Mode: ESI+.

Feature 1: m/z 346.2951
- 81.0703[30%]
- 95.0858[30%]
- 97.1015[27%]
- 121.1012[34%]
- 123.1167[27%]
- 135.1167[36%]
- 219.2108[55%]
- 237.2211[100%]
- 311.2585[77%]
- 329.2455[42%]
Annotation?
C19H40NO4+; most likely C19H36O4 as [M+NH4]+. No structure assigned. Class: Glycerolipids. Estimated probability 1.00. tR 22.6 min.
Fragment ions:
  311.2585 C19H35O3+ (H2O + NH3 lost)
  237.2211 C16H29O+
  219.2108 C16H27+
  135.1167 C10H15+
  123.1167 C9H15+
  121.1012 C9H13+
  97.1015 C7H13+
  95.0858 C7H11+
  81.0703 C6H9+

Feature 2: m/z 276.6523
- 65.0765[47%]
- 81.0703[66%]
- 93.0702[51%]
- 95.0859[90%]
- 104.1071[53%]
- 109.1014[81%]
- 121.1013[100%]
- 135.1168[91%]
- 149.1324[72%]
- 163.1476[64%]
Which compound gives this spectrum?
Formula: undetermined. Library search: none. tR 22.6 min.

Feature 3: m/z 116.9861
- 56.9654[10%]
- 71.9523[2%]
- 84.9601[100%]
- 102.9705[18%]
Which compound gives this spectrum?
Likely inorganic or metal-containing ion. Estimated probability 0.80. tR 22.6 min.

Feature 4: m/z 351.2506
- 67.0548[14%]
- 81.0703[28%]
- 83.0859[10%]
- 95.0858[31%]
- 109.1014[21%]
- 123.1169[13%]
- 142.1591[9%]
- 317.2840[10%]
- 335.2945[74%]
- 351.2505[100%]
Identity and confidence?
The ion is C19H36NaO4+. Another ion of the same compound would help confirm this. Estimated probability 0.98. tR 22.6 min.
Fragment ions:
  351.2505 precursor
  123.1169 C9H15+
  109.1014 C8H13+
  95.0858 C7H11+
  83.0859 C6H11+
  81.0703 C6H9+
  67.0548 C5H7+

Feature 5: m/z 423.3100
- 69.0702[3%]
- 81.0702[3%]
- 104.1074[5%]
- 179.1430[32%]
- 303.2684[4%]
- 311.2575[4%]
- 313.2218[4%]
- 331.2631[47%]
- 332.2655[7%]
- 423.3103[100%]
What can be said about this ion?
C25H43O5+; most likely C25H42O5 as [M+H]+. No structure assigned. Estimated probability 0.85. tR 22.6 min.
Fragment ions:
  423.3103 precursor
  331.2631 C22H35O2+ (C3H8O3 lost)
  311.2575 C19H35O3+
  303.2684 C21H35O+
  179.1430 C12H19O+
  81.0702 C6H9+
  69.0702 C5H9+
Structure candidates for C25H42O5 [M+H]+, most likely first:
  0.15 CCCCCc1oc(C=CCCCCCCCCC(=O)OCC(O)CO)c(C)c1C (in silico)
  0.85 not listed

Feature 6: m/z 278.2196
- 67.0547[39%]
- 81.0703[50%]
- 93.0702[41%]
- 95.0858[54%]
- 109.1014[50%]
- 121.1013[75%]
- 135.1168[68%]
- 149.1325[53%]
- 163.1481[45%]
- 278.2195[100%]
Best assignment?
Ion formula probably C18H29O2+. What was isolated is the M+1 isotope of that ion. Estimated probability 0.69. tR 22.6 min.

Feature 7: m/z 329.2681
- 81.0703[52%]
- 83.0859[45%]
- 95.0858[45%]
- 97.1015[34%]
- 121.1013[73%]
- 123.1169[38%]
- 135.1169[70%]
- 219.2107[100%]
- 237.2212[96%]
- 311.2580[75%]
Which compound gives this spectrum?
Probably MG 16:1, C19H36O4, as [M+H]+. Estimated probability 0.76. tR 22.6 min.
Fragment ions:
  311.2580 C19H35O3+ (H2O lost)
  237.2212 C16H29O+ (C3H8O3 lost)
  219.2107 C16H27+
  135.1169 C10H15+
  123.1169 C9H15+
  121.1013 C9H13+
  97.1015 C7H13+
  95.0858 C7H11+
  83.0859 C6H11+
  81.0703 C6H9+

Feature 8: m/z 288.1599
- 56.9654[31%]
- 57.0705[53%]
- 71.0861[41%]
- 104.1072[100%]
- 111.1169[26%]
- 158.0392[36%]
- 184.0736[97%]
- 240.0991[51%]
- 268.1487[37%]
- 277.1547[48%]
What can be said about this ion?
Small ions: 111.1169 C8H15+, 104.1072 C5H14NO+, 71.0861 C5H11+, 57.0705 C4H9+. Formula: undetermined. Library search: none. tR 22.6 min.

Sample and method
Organism: Pavona decussata
MS platform: ThermoTM Q-ExactiveTM mass spectrometer
Preparation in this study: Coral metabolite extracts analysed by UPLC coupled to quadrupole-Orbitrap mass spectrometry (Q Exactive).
Material: coral
Title: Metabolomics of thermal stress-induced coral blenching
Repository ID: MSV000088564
